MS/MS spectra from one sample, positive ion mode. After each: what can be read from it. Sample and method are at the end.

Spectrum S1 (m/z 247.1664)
107.0602 73 = C6H7N2+, 124.0873 1000 = C6H10N3+, 125.0898 94, 148.0865 389 = C8H10N3+ (loss of C4H9N3), 149.0890 44
165.1133 107 = C8H13N4+ (loss of C4H6N2), 166.1130 14, 189.1115 48 = C10H13N4+ (loss of C2H6N2), 190.1140 12, 206.1394 14
-> Best ion formula, uncertain: C12H19N6+. (p = 0.74). Retention 856 s.

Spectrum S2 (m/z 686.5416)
133.0854 1000, 177.1119 787, 211.2424 260 = C15H31+, 299.2932 146 = C19H39O2+, 309.1926 123 = C14H29O7+
343.3190 132 = C21H43O3+, 459.2805 268 = C20H43O11+, 669.5154 234 = C35H73O11+ (loss of NH3), 670.5161 123 = C34H72NO11+ (loss of CH4), 686.5372 324 = C35H76NO11+ (precursor)
-> Ion C35H76NO11+, likely [M+NH4]+ of C35H72O11; structure open. Class: Organooxygen compounds. (p = 0.88). Retention 617 s.
Ranked candidates for C35H72O11 [M+NH4]+: 52% CCCCCCCCCCCCCCCOCCOCCOCCOCCOCCOCCOCCOCCOCCOCCO; 48% not listed

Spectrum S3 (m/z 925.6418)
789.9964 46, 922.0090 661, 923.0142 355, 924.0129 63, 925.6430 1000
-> Best ion formula, uncertain: C46H94NaO16+. This ion alone may not settle the call. Some main peaks are unassigned, so the spectrum may be mixed. Retention 632 s.

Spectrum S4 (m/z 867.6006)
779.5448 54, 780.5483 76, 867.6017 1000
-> Best ion formula, uncertain: C43H88NaO15+. A better scan would help confirm this. Retention 610 s.

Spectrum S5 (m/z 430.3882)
311.2937 1000 = C20H39O2+, 312.2953 275, 324.3237 139 = C21H42NO+, 325.3274 200, 326.3289 40
430.3847 77 = C25H52NO4+ (precursor)
-> Tentatively bis(2-hydroxyethyl)-methyl-(2-octadecanoyloxyethyl)azanium, CCCCCCCCCCCCCCCCCC(=O)OCC[N+](C)(CCO)CCO or a related isomer (C25H52NO4, [M]+). (p = 0.60). Retention 533 s.
Ranked candidates: 60% bis(2-hydroxyethyl)-methyl-(2-octadecanoyloxyethyl)azanium, CCCCCCCCCCCCCCCCCC(=O)OCC[N+](C)(CCO)CCO as [M]+; 4% 2-(2-prop-2-enoxyethoxy)ethyl octadecanoate, C=CCOCCOCCOC(=O)CCCCCCCCCCCCCCCCC as [M+NH4]+; 3% 2-[2-[2-(methylamino)ethoxy]ethoxy]ethyl octadecanoate, CCCCCCCCCCCCCCCCCC(=O)OCCOCCOCCNC as [M+H]+; 33% not listed

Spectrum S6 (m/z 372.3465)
283.2622 1000 = C18H35O2+ (loss of C4H11NO), 284.2665 188, 310.3088 185 = C20H40NO+ (loss of C2H6O2), 311.3108 51, 313.2721 82 = C19H37O3+ (loss of C3H9N)
372.3460 187 = C22H46NO3+ (precursor)
-> Ion C22H46NO3+, likely [M+H]+ of C22H45NO3; structure open. (p = 0.81). Retention 501 s.
Ranked candidates for C22H46NO3 [M]+: 11% 2-hexadecanoyloxyethyl-(2-hydroxyethyl)-dimethylazanium, CCCCCCCCCCCCCCCC(=O)OCC[N+](C)(C)CCO; 89% not listed

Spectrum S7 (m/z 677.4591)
195.0969 49 = C9H16NaO3+, 211.0937 69 = C9H16NaO4+, 421.2186 122 = C21H34NaO7+, 467.3739 46, 489.3536 97
490.3585 42, 505.3520 135, 506.3504 57, 675.3705 45, 677.4594 1000 = C37H66NaO9+ (precursor)
-> Best ion formula, uncertain: C37H66NaO9+. Retention 701 s.

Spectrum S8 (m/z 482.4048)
133.0857 1000, 134.0898 108, 177.1115 670, 183.2088 198 = C13H27+, 195.1215 124 = C8H19O5+
221.1381 103, 271.2625 117, 283.1741 493 = C12H27O7+, 284.1787 87, 465.3751 226 = C25H53O7+ (loss of NH3)
-> Ion C25H56NO7+, likely [M+NH4]+ of C25H52O7; structure open. Class: Organooxygen compounds. (p = 0.87). Retention 569 s.
Ranked candidates for C25H52O7 [M+NH4]+: 24% CCCCCCCCCCCCCOCCOCCOCCOCCOCCOCCO; 8% CCCCCCCCCCCC(C)OCCOCCOCCOCCOCCOCCO (in silico); 68% not listed

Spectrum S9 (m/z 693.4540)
211.0929 117 = C9H16NaO4+, 227.1265 40, 309.2791 47, 311.2937 183 = C20H39O2+, 312.2964 34
437.2150 159 = C21H34NaO8+, 438.2160 34, 505.3504 179, 506.3510 68, 693.4531 1000 = C37H66NaO10+ (precursor)
-> Best ion formula, uncertain: C37H66NaO10+. Retention 672 s.

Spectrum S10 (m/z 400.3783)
311.2935 1000 = C20H39O2+ (loss of C4H11NO), 312.2967 282, 313.3010 31, 341.3020 86 = C21H41O3+ (loss of C3H9N), 342.3079 38
400.3771 238 = C24H50NO3+ (precursor)
-> Tentatively 2-hydroxyethyl-dimethyl-(2-octadecanoyloxyethyl)azanium, CCCCCCCCCCCCCCCCCC(=O)OCC[N+](C)(C)CCO or a related isomer (C24H50NO3, [M]+). (p = 0.59). Retention 539 s.
Ranked candidates for C24H50NO3 [M]+: 59% 2-hydroxyethyl-dimethyl-(2-octadecanoyloxyethyl)azanium, CCCCCCCCCCCCCCCCCC(=O)OCC[N+](C)(C)CCO; 41% not listed

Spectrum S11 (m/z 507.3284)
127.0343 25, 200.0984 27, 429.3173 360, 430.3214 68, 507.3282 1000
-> Best ion formula, uncertain: C29H47O7+. A better scan would help confirm this. Retention 526 s.

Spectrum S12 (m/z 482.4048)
117.0904 61 = C6H13O2+, 133.0854 1000, 177.1115 457, 183.2097 141 = C13H27+, 195.1235 128 = C8H19O5+
221.1371 81, 239.1492 166 = C10H23O6+, 283.1733 455 = C12H27O7+, 315.2875 99, 465.3755 165 = C25H53O7+ (loss of NH3)
-> Ion C25H56NO7+, likely [M+NH4]+ of C25H52O7; structure open. Class: Organooxygen compounds. (p = 0.87). Retention 570 s.
Ranked candidates for C25H52O7 [M+NH4]+: 24% CCCCCCCCCCCCCOCCOCCOCCOCCOCCOCCO; 8% CCCCCCCCCCCC(C)OCCOCCOCCOCCOCCOCCO (in silico); 68% not listed

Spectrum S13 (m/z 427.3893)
311.2936 403 = C20H39O2+, 312.2953 11, 324.3261 1000 = C21H42NO+, 325.3290 210, 326.3319 19
-> Tentatively carboxymethyl-dimethyl-[3-(octadecanoylamino)propyl]azanium, CCCCCCCCCCCCCCCCCC(=O)NCCC[N+](C)(C)CC(=O)[O-] or a related isomer (C25H50N2O3, [M+H]+). (p = 0.53). Retention 528 s.
Ranked candidates for C25H50N2O3 [M+H]+: 53% carboxymethyl-dimethyl-[3-(octadecanoylamino)propyl]azanium, CCCCCCCCCCCCCCCCCC(=O)NCCC[N+](C)(C)CC(=O)[O-]; 47% not listed

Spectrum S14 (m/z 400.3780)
311.2938 1000 = C20H39O2+ (loss of C4H11NO), 312.2966 222, 313.2996 40, 341.3048 94 = C21H41O3+ (loss of C3H9N), 400.3781 253 = C24H50NO3+ (precursor)
-> Tentatively 2-hydroxyethyl-dimethyl-(2-octadecanoyloxyethyl)azanium, CCCCCCCCCCCCCCCCCC(=O)OCC[N+](C)(C)CCO or a related isomer (C24H50NO3, [M]+). (p = 0.59). Retention 540 s.
Ranked candidates for C24H50NO3 [M]+: 59% 2-hydroxyethyl-dimethyl-(2-octadecanoyloxyethyl)azanium, CCCCCCCCCCCCCCCCCC(=O)OCC[N+](C)(C)CCO; 41% not listed

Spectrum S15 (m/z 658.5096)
133.0864 1000, 177.1118 630, 183.2108 219 = C13H27+, 221.1380 161 = C10H21O5+, 265.1628 128 = C12H25O6+
271.2626 213 = C17H35O2+, 315.2870 144 = C19H39O3+, 459.2796 185 = C20H43O11+, 641.4816 223 = C33H69O11+ (loss of NH3), 658.5090 260 = C33H72NO11+ (precursor)
-> Tentatively C13-Alcohol-10-ethoxylate, CCCCCCCCCCCCCOCCOCCOCCOCCOCCOCCOCCOCCOCCOCCO or a related isomer (C33H68O11, [M+NH4]+). Class: Organooxygen compounds. (p = 0.51). Retention 562 s.
Ranked candidates for C33H68O11 [M+NH4]+: 40% C13-Alcohol-10-ethoxylate, CCCCCCCCCCCCCOCCOCCOCCOCCOCCOCCOCCOCCOCCOCCO; 7% CC(C)CCCCCCCCCCOCCOCCOCCOCCOCCOCCOCCOCCOCCOCCO; 53% not listed

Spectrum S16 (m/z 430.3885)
109.1018 11, 311.2936 1000 = C20H39O2+, 312.2969 219, 313.3004 26, 324.3260 119 = C21H42NO+
325.3281 204, 326.3314 32, 430.3873 88 = C25H52NO4+ (precursor)
-> Tentatively bis(2-hydroxyethyl)-methyl-(2-octadecanoyloxyethyl)azanium, CCCCCCCCCCCCCCCCCC(=O)OCC[N+](C)(CCO)CCO or a related isomer (C25H52NO4, [M]+). (p = 0.60). Retention 531 s.
Ranked candidates: 60% bis(2-hydroxyethyl)-methyl-(2-octadecanoyloxyethyl)azanium, CCCCCCCCCCCCCCCCCC(=O)OCC[N+](C)(CCO)CCO as [M]+; 4% 2-(2-prop-2-enoxyethoxy)ethyl octadecanoate, C=CCOCCOCCOC(=O)CCCCCCCCCCCCCCCCC as [M+NH4]+; 3% 2-[2-[2-(methylamino)ethoxy]ethoxy]ethyl octadecanoate, CCCCCCCCCCCCCCCCCC(=O)OCCOCCOCCNC as [M+H]+; 33% not listed

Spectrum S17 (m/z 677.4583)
211.0941 50, 421.2200 124 = C21H34NaO7+, 422.2208 41, 467.3672 46, 489.3537 67
490.3585 57, 505.3517 190, 675.3683 64, 677.4582 1000 = C37H66NaO9+ (precursor)
-> Best ion formula, uncertain: C37H66NaO9+. Retention 702 s.

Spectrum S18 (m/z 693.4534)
211.0936 73 = C9H16NaO4+, 227.1279 31, 309.2768 21, 311.2924 85 = C20H39O2+, 437.2135 80 = C21H34NaO8+
438.2194 21, 483.3662 25, 505.3492 192, 506.3540 54, 693.4543 1000 = C37H66NaO10+ (precursor)
-> Best ion formula, uncertain: C37H66NaO10+. Retention 670 s.

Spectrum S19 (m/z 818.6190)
133.0858 1000, 134.0890 169, 177.1114 780, 211.2409 140 = C15H31+, 221.1382 156 = C10H21O5+
299.2932 146 = C19H39O2+, 343.3192 142 = C21H43O3+, 801.5930 199 = C41H85O14+ (loss of NH3), 802.5967 146 = C40H84NO14+ (loss of CH4), 818.6158 717 = C41H88NO14+ (precursor)
-> Tentatively CCCCCCCCCCCCCCCOCCOCCOCCOCCOCCOCCOCCOCCOCCOCCOCCOCCOCCO or a related isomer (C41H84O14, [M+NH4]+). Class: Organooxygen compounds. (p = 0.51). Retention 609 s.
Ranked candidates for C41H84O14 [M+NH4]+: 38% CCCCCCCCCCCCCCCOCCOCCOCCOCCOCCOCCOCCOCCOCCOCCOCCOCCOCCO; 62% not listed

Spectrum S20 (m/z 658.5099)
133.0859 1000, 175.0959 93 = C8H15O4+, 177.1116 598, 183.2098 196 = C13H27+, 221.1385 178 = C10H21O5+
271.2609 103 = C17H35O2+, 315.2884 110 = C19H39O3+, 459.2799 241 = C20H43O11+, 641.4808 221 = C33H69O11+ (loss of NH3), 658.5062 201 = C33H72NO11+ (precursor)
-> Ion C33H72NO11+, likely [M+NH4]+ of C33H68O11; structure open. Class: Organooxygen compounds. (p = 0.98). Retention 564 s.
Ranked candidates for C33H68O11 [M+NH4]+: 26% C13-Alcohol-10-ethoxylate, CCCCCCCCCCCCCOCCOCCOCCOCCOCCOCCOCCOCCOCCOCCO; 9% CC(C)CCCCCCCCCCOCCOCCOCCOCCOCCOCCOCCOCCOCCOCCO; 65% not listed

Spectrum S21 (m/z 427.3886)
311.2934 647 = C20H39O2+, 312.2963 25, 324.3253 1000 = C21H42NO+, 325.3300 279, 326.3287 26
-> Tentatively carboxymethyl-dimethyl-[3-(octadecanoylamino)propyl]azanium, CCCCCCCCCCCCCCCCCC(=O)NCCC[N+](C)(C)CC(=O)[O-] or a related isomer (C25H50N2O3, [M+H]+). (p = 0.53). Retention 531 s.
Ranked candidates for C25H50N2O3 [M+H]+: 53% carboxymethyl-dimethyl-[3-(octadecanoylamino)propyl]azanium, CCCCCCCCCCCCCCCCCC(=O)NCCC[N+](C)(C)CC(=O)[O-]; 47% not listed

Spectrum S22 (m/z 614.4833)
133.0861 1000, 177.1117 809, 183.2103 254 = C13H27+, 221.1376 186 = C10H21O5+, 227.2338 148
271.2623 198 = C17H35O2+, 415.2526 261 = C18H39O10+, 597.4552 323 = C31H65O10+ (loss of NH3), 598.4595 129, 614.4829 166 = C31H68NO10+ (precursor)
-> Tentatively CCCCCCCCCCCCCOCCOCCOCCOCCOCCOCCOCCOCCOCCO or a related isomer (C31H64O10, [M+NH4]+). Class: Organooxygen compounds. (p = 0.51). Retention 563 s.
Ranked candidates for C31H64O10 [M+NH4]+: 37% CCCCCCCCCCCCCOCCOCCOCCOCCOCCOCCOCCOCCOCCO; 6% CC(C)CCCCCCCCCCOCCOCCOCCOCCOCCOCCOCCOCCOCCO; 4% CCCCCCCCCCC(C)COCCOCCOCCOCCOCCOCCOCCOCCOCCO; 53% not listed

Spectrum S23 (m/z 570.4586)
133.0859 1000, 177.1116 685, 178.1164 79, 183.2098 257 = C13H27+, 221.1373 150 = C10H21O5+
227.2374 91 = C15H31O+, 239.1452 78 = C17H19O+, 271.2602 76 = C17H35O2+, 371.2260 431 = C16H35O9+, 553.4284 170 = C29H61O9+ (loss of NH3)
-> Ion C29H64NO9+, likely [M+NH4]+ of C29H60O9; structure open. Class: Organooxygen compounds. (p = 0.88). Retention 567 s.
Ranked candidates for C29H60O9 [M+NH4]+: 27% CCCCCCCCCCCC(C)OCCOCCOCCOCCOCCOCCOCCOCCO; 18% CCCCCCCCCCCCCOCCOCCOCCOCCOCCOCCOCCOCCO; 55% not listed

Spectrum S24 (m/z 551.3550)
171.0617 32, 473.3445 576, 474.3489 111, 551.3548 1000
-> Best ion formula, uncertain: C29H52NaO8+. Retention 528 s.

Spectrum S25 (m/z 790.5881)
127.1477 136 = C9H19+, 133.0860 1000, 175.0954 170 = C8H15O4+, 177.1115 902, 183.2094 287 = C13H27+
221.1376 233 = C10H21O5+, 265.1628 145 = C12H25O6+, 315.2881 267 = C19H39O3+, 773.5542 149 = C39H81O14+ (loss of NH3), 790.5820 802 = C39H84NO14+ (precursor)
-> Best ion formula, uncertain: C39H84NO14+. (p = 0.67). Retention 559 s.
Ranked candidates for C39H80O14 [M+NH4]+: 22% CCCCCCCCCCCCCOCCOCCOCCOCCOCCOCCOCCOCCOCCOCCOCCOCCOCCO; 4% CC(C)CCCCCCCCCCOCCOCCOCCOCCOCCOCCOCCOCCOCCOCCOCCOCCOCCO; 74% not listed

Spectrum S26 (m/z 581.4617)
133.0853 1000, 144.0764 178, 177.1120 521, 211.2427 166 = C15H31+, 282.2781 914
283.2749 233, 311.2917 256 = C20H39O2+, 333.1894 190, 343.3290 399, 344.3338 167
-> Tentatively CCCCCCCCCCCCCCCOCCOCCOCCOCCOCCOCCOCCOCCO or a related isomer (C31H64O9, [M+H]+). (p = 0.50). Retention 622 s.
Ranked candidates for C31H64O9 [M+H]+: 42% CCCCCCCCCCCCCCCOCCOCCOCCOCCOCCOCCOCCOCCO; 6% CC(C)CCCC(C)CCCC(C)CCOCCOCCOCCOCCOCCOCCOCCOCCO; 52% not listed

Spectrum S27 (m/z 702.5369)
133.0861 1000, 177.1117 724, 183.2099 271 = C13H27+, 221.1388 187 = C10H21O5+, 271.2635 168 = C17H35O2+
315.2882 168 = C19H39O3+, 503.3031 141 = C22H47O12+, 685.5091 336 = C35H73O12+ (loss of NH3), 686.5156 121, 702.5341 291 = C35H76NO12+ (precursor)
-> Ion C35H76NO12+, likely [M+NH4]+ of C35H72O12; structure open. Class: Organooxygen compounds. (p = 0.80). Retention 561 s.
Ranked candidates for C35H72O12 [M+NH4]+: 32% CCCCCCCCCCCCCOCCOCCOCCOCCOCCOCCOCCOCCOCCOCCOCCO; 4% CC(C)CCCCCCCCCCOCCOCCOCCOCCOCCOCCOCCOCCOCCOCCOCCO; 64% not listed

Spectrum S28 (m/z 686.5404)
133.0861 1000, 177.1117 913, 211.2410 231 = C15H31+, 221.1375 171 = C10H21O5+, 299.2927 159 = C19H39O2+
343.3196 133 = C21H43O3+, 371.2262 122 = C16H35O9+, 459.2789 214 = C20H43O11+, 669.5104 305 = C35H73O11+ (loss of NH3), 686.5403 332 = C35H76NO11+ (precursor)
-> Ion C35H76NO11+, likely [M+NH4]+ of C35H72O11; structure open. A better scan would help confirm this. (p = 0.77). Retention 614 s.
Ranked candidates for C35H72O11 [M+NH4]+: 33% CCCCCCCCCCCCCCCOCCOCCOCCOCCOCCOCCOCCOCCOCCOCCO; 67% not listed

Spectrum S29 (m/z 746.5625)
133.0858 1000, 177.1120 723, 183.2099 130 = C13H27+, 221.1377 197 = C10H21O5+, 271.2638 137 = C17H35O2+
315.2872 152 = C19H39O3+, 385.1758 164, 729.5347 312 = C37H77O13+ (loss of NH3), 730.5365 113, 746.5618 521 = C37H80NO13+ (precursor)
-> Best ion formula, uncertain: C37H80NO13+. (p = 0.53). Retention 560 s.
Ranked candidates for C37H76O13 [M+NH4]+: 28% CCCCCCCCCCCCCOCCOCCOCCOCCOCCOCCOCCOCCOCCOCCOCCOCCO; 4% CC(C)CCCCCCCCCCOCCOCCOCCOCCOCCOCCOCCOCCOCCOCCOCCOCCO; 3% CCCCCCC(CCCCC)COCCOCCOCCOCCOCCOCCOCCOCCOCCOCCOCCOCCO; 65% not listed

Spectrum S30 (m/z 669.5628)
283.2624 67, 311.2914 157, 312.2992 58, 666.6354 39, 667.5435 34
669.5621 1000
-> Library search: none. Ranked ion formulas (unconfirmed): C40H77O7+ 0.29; C47H73O2+ 0.14. Retention 697 s.

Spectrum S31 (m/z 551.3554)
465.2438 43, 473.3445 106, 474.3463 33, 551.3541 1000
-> Best ion formula, uncertain: C29H52NaO8+. Retention 525 s.

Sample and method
Source given for the study: Homo sapiens
Instrument: maXis
Preparation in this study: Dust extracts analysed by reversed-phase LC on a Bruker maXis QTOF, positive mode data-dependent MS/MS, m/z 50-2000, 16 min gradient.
Health: no asthma
Material: child mattress dust
Data set: Mattress Dust
